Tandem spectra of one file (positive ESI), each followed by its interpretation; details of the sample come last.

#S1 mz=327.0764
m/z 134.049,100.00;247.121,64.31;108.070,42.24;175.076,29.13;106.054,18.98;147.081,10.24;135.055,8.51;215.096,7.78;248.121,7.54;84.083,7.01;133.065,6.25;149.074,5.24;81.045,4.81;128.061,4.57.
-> Losses from the precursor: SO3 to 247.121. Ranked ion formulas (unconfirmed): C12H15N4O5S+, score 0.43. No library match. RT 2.3 min.

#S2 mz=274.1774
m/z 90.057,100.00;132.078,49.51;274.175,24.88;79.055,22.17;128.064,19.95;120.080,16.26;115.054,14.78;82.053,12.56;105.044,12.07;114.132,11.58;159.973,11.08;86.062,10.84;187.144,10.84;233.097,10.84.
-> Ion formula probably C12H24N3O4+. This scan alone may not settle the call. RT 2.3 min.

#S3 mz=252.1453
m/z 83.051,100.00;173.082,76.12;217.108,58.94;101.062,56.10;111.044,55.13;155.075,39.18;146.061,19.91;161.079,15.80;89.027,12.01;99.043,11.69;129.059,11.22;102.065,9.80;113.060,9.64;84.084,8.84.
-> Ion formula probably C10H22NO6+. Another ion of the same compound would help confirm this. Some main peaks are unassigned, so the spectrum may be mixed. RT 2.3 min.

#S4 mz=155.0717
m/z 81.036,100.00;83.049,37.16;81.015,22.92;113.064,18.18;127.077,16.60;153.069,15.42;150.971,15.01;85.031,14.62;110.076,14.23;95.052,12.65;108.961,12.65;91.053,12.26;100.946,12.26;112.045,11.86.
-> Ion formula C8H11O3+; adduct and structure open. This scan alone may not settle the call. Some main peaks are unassigned, so the spectrum may be mixed. RT 2.3 min.

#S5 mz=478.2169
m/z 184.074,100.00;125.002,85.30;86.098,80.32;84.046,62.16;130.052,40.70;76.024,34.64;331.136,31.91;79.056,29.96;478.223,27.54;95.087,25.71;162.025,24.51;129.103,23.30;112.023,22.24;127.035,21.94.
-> By mass alone: 95.087 C7H11+, 86.098 C5H12N+, 84.046 C4H6NO+, 79.056 C6H7+. Often a marker: 84.046 (glutamate or glutamine fragment); isomers are possible. Formula: undetermined. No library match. RT 2.4 min.

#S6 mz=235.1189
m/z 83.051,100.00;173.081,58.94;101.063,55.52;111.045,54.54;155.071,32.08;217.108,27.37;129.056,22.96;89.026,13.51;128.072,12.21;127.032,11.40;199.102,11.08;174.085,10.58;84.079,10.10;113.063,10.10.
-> Losses from the precursor: H2O to 217.108. By mass alone: 128.072 C6H10NO2+, 84.079 C5H10N+. Formula: undetermined. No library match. RT 2.3 min.

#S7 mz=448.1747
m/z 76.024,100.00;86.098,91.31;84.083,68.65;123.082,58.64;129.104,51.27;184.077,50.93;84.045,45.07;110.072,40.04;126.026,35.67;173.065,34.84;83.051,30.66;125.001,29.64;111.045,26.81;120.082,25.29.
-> By mass alone: 129.104 C6H13N2O+, 123.082 C8H11O+, 111.045 C6H7O2+, 86.098 C5H12N+, 84.045 C4H6NO+. Often a marker: 86.098 (leucine or isoleucine immonium), 84.045 (glutamate or glutamine fragment); isomers are possible. Formula: undetermined. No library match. RT 2.3 min.

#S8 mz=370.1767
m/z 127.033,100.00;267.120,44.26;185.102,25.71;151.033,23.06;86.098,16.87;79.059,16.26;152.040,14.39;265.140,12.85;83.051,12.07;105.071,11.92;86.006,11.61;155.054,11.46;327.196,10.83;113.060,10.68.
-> By mass alone: 86.098 C5H12N+. Often a marker: 86.098 (leucine or isoleucine immonium); isomers are possible. Formula: undetermined. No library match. RT 2.4 min.

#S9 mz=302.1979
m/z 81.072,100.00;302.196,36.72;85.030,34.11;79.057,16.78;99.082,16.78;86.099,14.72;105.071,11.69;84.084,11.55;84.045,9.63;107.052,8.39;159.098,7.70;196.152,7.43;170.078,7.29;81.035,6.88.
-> Ion formula probably C15H28NO5+. This scan alone may not settle the call. Some main peaks are unassigned, so the spectrum may be mixed. RT 2.3 min.

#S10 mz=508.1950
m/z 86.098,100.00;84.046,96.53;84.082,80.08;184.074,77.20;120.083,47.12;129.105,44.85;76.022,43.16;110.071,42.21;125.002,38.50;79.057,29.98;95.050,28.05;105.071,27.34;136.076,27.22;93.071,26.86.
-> By mass alone: 93.071 C7H9+, 86.098 C5H12N+, 84.082 C5H10N+, 84.046 C4H6NO+. Often a marker: 84.082 (lysine or pipecolate immonium), 84.046 (glutamate or glutamine fragment); isomers are possible. Formula: undetermined. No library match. RT 2.3 min.

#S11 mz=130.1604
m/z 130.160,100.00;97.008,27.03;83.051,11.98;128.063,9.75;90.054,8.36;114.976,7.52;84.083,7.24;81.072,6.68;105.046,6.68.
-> Formula: undetermined. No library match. RT 2.3 min.

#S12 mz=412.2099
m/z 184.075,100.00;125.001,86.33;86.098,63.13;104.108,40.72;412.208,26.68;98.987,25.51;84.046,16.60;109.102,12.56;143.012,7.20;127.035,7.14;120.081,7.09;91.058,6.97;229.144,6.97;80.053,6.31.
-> A weak lead: LPC 9:1;O, C17H34NO8P, [M+H]+. (p = 0.87). RT 2.3 min.
Assigned peaks: 412.208 precursor; 229.144 C12H21O4+; 125.001 C2H6O4P+; 120.081 C8H10N+; 109.102 C8H13+; 104.108 C5H14NO+; 86.098 C5H12N+; 84.046 C4H6NO+

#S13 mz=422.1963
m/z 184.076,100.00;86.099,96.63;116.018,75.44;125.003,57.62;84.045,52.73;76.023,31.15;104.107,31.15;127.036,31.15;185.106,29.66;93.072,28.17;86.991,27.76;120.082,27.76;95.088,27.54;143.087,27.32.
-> By mass alone: 120.082 C8H10N+, 104.107 C5H14NO+, 84.045 C4H6NO+. Often a marker: 120.082 (phenylalanine immonium), 104.107 (choline), 84.045 (glutamate or glutamine fragment); isomers are possible. Formula: undetermined. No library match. RT 2.3 min.

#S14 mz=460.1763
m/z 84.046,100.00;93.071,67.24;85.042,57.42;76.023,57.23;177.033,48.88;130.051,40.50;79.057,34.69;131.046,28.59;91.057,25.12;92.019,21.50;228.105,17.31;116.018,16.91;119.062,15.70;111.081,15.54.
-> Ion formula probably C19H30N3O8S+. (p = 0.61). RT 2.4 min.
Ranked candidates for C19H29N3O8S [M+H]+: CCC=CC=CC(CC(=O)O)SCC(NC(=O)CCC(N)C(=O)O)C(=O)NCC(=O)O (in silico): 0.10; none of these: 0.90
Assigned peaks: 228.105 C11H18NO2S+; 131.046 C4H7N2O3+; 130.051 C5H8NO3+; 119.062 C7H7N2+; 116.018 C4H6NOS+; 111.081 C7H11O+; 93.071 C7H9+; 91.057 C4H11S+; 84.046 C4H6NO+; 76.023 C2H6NS+

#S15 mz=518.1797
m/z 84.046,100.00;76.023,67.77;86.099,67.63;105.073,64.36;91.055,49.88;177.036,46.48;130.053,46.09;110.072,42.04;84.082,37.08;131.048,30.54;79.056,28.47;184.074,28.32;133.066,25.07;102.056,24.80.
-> C21H32N3O10S+; most likely C21H31N3O10S as [M+H]+. No structure assigned. This scan alone may not settle the call. (p = 0.77). RT 2.4 min.
Assigned peaks: 133.066 C9H9O+; 110.072 C5H8N3+; 105.073 C5H13S+; 102.056 C4H8NO2+; 91.055 C7H7+; 84.082 C5H10N+; 84.046 C4H6NO+; 79.056 C6H7+

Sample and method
Source: Mus musculus
MS platform: maXis
Study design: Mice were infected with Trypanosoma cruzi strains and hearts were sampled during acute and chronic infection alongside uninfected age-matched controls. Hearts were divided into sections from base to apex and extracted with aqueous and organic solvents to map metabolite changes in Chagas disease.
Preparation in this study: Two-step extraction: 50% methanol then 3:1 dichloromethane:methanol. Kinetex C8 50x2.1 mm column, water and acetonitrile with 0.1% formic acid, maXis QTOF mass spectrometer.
Material: heart tissue
Health: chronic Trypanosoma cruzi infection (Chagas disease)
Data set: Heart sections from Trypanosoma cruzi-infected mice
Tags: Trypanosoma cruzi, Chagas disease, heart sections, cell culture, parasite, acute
